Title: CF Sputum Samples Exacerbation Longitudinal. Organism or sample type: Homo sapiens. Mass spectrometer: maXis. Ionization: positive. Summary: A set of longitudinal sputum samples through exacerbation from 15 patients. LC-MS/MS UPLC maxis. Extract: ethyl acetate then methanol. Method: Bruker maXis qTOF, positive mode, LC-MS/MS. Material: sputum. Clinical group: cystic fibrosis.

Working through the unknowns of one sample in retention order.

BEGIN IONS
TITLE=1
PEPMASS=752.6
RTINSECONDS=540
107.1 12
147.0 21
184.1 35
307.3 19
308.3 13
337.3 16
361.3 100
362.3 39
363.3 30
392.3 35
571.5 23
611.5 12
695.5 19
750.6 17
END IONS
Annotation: Tentative composition C43H79NO7P+. Class: Glycerophospholipids.

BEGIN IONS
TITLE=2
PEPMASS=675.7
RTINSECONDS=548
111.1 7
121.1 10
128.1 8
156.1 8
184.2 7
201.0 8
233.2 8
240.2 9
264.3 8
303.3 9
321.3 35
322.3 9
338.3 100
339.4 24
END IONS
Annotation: Tentative composition C44H87N2O2+. Another ion of the same compound would help confirm this.

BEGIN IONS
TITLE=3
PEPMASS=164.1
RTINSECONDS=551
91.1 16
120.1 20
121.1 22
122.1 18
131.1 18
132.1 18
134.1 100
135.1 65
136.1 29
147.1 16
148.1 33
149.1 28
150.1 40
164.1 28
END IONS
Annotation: C11H18N+; most likely C11H17N as [M+H]+. No structure assigned.

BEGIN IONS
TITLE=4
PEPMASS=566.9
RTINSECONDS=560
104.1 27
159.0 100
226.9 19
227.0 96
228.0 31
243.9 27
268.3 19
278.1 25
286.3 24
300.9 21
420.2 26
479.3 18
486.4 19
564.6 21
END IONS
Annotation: Likely salt cluster ion: C8O8F12Na5+. This scan alone may not settle the call.

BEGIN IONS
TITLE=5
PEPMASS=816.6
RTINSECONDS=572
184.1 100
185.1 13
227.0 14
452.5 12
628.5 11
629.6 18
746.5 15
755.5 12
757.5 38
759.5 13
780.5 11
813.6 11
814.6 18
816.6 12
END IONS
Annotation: Tentative composition C46H84NNaO7P+. Another ion of the same compound would help confirm this.

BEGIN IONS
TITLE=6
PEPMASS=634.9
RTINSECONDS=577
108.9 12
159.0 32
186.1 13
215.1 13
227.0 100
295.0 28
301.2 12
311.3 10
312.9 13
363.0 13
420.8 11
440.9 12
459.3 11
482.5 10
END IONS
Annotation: Likely inorganic or metal-containing ion. This scan alone may not settle the call.

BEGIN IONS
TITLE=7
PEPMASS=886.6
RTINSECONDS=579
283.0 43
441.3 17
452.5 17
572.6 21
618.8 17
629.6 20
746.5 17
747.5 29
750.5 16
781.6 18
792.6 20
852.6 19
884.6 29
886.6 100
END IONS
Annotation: Tentative composition C46H89NNaO13+. Another ion of the same compound would help confirm this.

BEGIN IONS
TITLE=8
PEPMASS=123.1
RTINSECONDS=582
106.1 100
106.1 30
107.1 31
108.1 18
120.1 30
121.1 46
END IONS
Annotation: C7H11N2+; most likely C7H10N2 as [M+H]+. No structure assigned.
